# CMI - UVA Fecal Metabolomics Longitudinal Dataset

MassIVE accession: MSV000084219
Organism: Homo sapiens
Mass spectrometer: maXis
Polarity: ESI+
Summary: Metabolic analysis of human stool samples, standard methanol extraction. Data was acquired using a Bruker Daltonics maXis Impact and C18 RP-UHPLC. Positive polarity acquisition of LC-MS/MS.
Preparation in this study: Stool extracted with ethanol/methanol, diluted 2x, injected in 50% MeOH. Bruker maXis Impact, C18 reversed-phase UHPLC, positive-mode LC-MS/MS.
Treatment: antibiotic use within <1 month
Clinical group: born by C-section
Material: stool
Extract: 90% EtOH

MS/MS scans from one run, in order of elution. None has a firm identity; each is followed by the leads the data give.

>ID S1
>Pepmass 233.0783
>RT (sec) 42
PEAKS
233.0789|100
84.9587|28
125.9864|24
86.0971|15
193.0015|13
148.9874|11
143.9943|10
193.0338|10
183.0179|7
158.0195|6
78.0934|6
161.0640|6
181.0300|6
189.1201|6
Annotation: Not annotated.

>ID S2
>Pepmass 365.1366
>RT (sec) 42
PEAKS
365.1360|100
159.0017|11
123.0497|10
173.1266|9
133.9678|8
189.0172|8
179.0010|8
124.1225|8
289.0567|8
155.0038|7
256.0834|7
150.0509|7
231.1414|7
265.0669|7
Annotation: Ion formula C20H22NaO5+; adduct and structure open. Another ion of the same compound would help confirm this.

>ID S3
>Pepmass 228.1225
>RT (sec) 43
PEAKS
105.0338|100 "C7H5O+"
149.0589|95 "C9H9O2+ loss of C2H9NO2"
198.9571|16
142.0844|15
123.0978|14
162.0105|13
182.1128|12
127.1137|12
144.9646|12
146.9647|12
222.0231|12
160.9763|11
108.0516|11
114.0904|11
Annotation: Tentative composition C11H18NO4+. (p = 0.84).
Possible structures for C11H14O4 [M+NH4]+ (probability): 2-(2-Hydroxyethoxy)ethyl benzoate, O=C(OCCOCCO)c1ccccc1 0.10; not listed 0.90

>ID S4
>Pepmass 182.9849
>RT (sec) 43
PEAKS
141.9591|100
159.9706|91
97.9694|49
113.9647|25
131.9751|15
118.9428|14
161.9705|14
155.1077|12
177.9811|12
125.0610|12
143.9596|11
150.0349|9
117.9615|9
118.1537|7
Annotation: Likely inorganic or metal-containing ion. (p = 0.80)

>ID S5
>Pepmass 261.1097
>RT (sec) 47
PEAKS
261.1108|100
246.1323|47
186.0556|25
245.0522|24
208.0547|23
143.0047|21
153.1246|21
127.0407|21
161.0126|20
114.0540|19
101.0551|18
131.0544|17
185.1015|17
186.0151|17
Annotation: Tentative composition C13H18NaO4+. Another ion of the same compound would help confirm this. Much of the strong signal is not assigned to this ion.

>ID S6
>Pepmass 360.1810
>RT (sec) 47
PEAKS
163.0756|100 "C10H11O2+"
105.0326|21 "C7H5O+"
164.0788|12
229.0775|6
201.9994|5
303.0875|4
149.0634|3
128.9388|3
264.0715|3
255.0591|3
285.1508|3
184.9608|3
238.1061|3
111.0436|3
Annotation: [M+NH4]+ of C20H22O5; probably Di(propylene glycol) dibenzoate, CC(COCC(C)OC(=O)c1ccccc1)OC(=O)c1ccccc1 or a near isomer. Likely class: Benzene and substituted derivatives. A better scan would help confirm this. (p = 0.79).
Possible structures for C20H22O5 [M+NH4]+ (probability): Di(propylene glycol) dibenzoate, CC(COCC(C)OC(=O)c1ccccc1)OC(=O)c1ccccc1 0.46; 2-(2-benzoyloxypropoxy)propyl benzoate, CC(COC(=O)c1ccccc1)OCC(C)OC(=O)c1ccccc1 0.19; 2-(1-benzoyloxypropan-2-yloxy)propyl benzoate, CC(COC(=O)c1ccccc1)OC(C)COC(=O)c1ccccc1 0.09; 3-(3-benzoyloxypropoxy)propyl benzoate, O=C(OCCCOCCCOC(=O)c1ccccc1)c1ccccc1 0.08; not listed 0.18

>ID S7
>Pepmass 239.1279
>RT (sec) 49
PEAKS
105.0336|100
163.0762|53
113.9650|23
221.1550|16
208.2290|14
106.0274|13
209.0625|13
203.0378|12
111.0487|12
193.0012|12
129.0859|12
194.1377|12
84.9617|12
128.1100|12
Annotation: Tentative composition C13H19O4+.

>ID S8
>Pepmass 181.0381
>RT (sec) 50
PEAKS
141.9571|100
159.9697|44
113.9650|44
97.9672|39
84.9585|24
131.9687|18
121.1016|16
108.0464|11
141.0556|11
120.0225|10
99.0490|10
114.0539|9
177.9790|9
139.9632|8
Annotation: Likely inorganic or metal-containing ion. (p = 0.80)

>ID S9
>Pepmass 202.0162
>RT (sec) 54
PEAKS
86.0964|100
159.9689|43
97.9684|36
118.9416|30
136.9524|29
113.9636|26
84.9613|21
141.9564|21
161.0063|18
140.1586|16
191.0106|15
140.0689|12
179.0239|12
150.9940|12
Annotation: Neutral losses: C3H6 to 159.9689.

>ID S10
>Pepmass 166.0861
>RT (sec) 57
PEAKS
120.0801|100 "C8H10N+ loss of CH2O2"
166.0854|24 "precursor"
84.9603|21
121.0827|13
105.0323|7
103.0522|7
149.0590|5 "C9H9O2+ loss of NH3"
107.0515|4
104.0567|4
88.9514|3
79.0714|2
93.0610|2
139.0274|2
Annotation: Ion formula C9H12NO2+; adduct and structure open. A better scan would help confirm this. (p = 0.97).
Possible structures (probability): Cinnamic acid, O=C(O)C=Cc1ccccc1 as [M+NH4]+ 0.21; Phenylalanine, NC(Cc1ccccc1)C(=O)O as [M+H]+ 0.04; not listed 0.75

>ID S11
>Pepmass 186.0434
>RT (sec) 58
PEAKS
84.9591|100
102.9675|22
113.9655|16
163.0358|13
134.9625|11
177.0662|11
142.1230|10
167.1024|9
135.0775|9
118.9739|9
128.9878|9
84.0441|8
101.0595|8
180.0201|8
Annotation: Likely inorganic or metal-containing ion. A better scan would help confirm this. (p = 0.77)

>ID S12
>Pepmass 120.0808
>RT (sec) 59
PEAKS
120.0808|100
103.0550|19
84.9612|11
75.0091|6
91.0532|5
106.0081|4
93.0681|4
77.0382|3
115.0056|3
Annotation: Ion formula C8H10N+; adduct and structure open.

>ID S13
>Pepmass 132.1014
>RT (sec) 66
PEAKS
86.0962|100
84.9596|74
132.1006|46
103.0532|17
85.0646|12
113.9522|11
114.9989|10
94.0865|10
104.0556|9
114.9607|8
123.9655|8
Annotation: Ion formula C6H14NO2+; adduct and structure open. A better scan would help confirm this.

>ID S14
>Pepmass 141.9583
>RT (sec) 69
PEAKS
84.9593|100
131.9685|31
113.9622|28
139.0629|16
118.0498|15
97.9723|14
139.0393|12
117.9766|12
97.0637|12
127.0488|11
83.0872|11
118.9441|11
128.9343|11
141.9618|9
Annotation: Neutral losses: CO to 113.9622.

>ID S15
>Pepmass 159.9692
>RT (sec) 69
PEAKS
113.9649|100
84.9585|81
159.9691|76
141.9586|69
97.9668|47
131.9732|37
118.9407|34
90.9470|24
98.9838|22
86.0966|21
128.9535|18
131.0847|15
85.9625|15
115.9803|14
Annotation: Tentative composition C4H2NO4S+. A better scan would help confirm this.

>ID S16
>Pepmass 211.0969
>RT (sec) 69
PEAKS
149.0598|100 "C9H9O2+ loss of C2H6O2"
105.0336|63 "C7H5O+ benzoyl"
150.0679|12 "C9H10O2+•"
182.9949|7
162.0080|7
84.9224|6
125.9839|6
128.0663|6
102.9688|5
106.0367|5
187.0271|5
200.0010|5
208.9783|5
165.1241|5
Annotation: [M+H]+ of C11H14O4, probably 2-(2-Hydroxyethoxy)ethyl benzoate, O=C(OCCOCCO)c1ccccc1. Likely class: Benzene and substituted derivatives. A better scan would help confirm this. (p = 0.77).
Possible structures for C11H14O4 [M+H]+ (probability): 2-(2-Hydroxyethoxy)ethyl benzoate, O=C(OCCOCCO)c1ccccc1 0.77; not listed 0.23

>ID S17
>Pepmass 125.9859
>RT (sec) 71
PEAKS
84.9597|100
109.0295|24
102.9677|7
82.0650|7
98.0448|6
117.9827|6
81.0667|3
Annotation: Likely inorganic or metal-containing ion. (p = 0.80)

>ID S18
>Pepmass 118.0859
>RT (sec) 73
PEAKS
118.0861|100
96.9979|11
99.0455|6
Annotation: Tentative composition C5H12NO2+. A better scan would help confirm this.

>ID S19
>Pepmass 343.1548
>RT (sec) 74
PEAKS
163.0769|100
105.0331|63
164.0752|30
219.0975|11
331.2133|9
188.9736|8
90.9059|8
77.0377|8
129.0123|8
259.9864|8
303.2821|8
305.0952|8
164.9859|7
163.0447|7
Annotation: Ion formula C20H23O5+; adduct and structure open.

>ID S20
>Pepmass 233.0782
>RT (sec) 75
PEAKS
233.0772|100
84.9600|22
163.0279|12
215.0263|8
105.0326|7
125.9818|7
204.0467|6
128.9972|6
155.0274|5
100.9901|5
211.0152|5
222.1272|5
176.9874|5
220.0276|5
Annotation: Tentative composition C11H14NaO4+. Another ion of the same compound would help confirm this.

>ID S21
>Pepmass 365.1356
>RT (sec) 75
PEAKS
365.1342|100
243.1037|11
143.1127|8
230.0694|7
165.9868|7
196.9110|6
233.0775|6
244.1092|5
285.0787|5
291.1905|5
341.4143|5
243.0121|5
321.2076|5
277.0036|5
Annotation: Ion formula C20H22NaO5+; adduct and structure open. Another ion of the same compound would help confirm this.

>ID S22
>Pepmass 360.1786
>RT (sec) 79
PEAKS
163.0763|100 "C10H11O2+"
105.0330|61 "C7H5O+"
164.0813|15
197.0754|8
317.2027|8
211.9726|8
312.9847|8
257.0442|7
263.8541|7
329.0934|7
168.9119|7
77.0379|7 "C6H5+"
341.8909|7
265.0448|7
Annotation: Ion formula C20H26NO5+; adduct and structure open. A better scan would help confirm this. (p = 0.95)

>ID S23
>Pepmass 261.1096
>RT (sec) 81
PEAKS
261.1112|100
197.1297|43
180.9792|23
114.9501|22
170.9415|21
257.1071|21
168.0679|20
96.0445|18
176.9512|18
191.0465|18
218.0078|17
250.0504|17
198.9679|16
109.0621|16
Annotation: Tentative composition C13H18NaO4+. Another ion of the same compound would help confirm this. Much of the strong signal is not assigned to this ion.

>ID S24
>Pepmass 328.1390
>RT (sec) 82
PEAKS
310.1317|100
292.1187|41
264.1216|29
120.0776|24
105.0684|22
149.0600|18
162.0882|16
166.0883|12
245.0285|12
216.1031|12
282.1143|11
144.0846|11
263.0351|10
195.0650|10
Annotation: C15H22NO7+; most likely C15H21NO7 as [M+H]+. No structure assigned.

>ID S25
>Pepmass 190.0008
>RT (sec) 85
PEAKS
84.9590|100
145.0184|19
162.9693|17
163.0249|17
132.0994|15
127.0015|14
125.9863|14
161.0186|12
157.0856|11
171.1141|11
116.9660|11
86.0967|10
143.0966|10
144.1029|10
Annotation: Not annotated.

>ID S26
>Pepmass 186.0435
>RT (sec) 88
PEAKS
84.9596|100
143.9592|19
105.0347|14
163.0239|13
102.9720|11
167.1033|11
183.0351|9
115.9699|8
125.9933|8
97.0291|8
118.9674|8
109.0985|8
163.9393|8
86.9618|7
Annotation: No confident match or formula.

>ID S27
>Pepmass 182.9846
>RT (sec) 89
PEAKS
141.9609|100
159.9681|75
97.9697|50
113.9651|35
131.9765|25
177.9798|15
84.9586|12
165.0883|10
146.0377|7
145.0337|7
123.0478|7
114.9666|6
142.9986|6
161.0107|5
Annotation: Likely inorganic or metal-containing ion. (p = 0.80)

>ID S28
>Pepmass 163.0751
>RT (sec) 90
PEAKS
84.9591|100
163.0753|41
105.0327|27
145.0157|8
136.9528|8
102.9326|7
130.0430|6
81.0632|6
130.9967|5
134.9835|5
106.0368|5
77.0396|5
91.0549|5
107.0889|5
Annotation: Ion formula C10H11O2+; adduct and structure open. Much of the strong signal is not assigned to this ion.

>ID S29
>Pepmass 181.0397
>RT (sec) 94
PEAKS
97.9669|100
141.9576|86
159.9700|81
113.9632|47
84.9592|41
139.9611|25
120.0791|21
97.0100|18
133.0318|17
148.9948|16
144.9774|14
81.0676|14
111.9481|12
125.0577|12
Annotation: Likely inorganic or metal-containing ion. (p = 0.80)
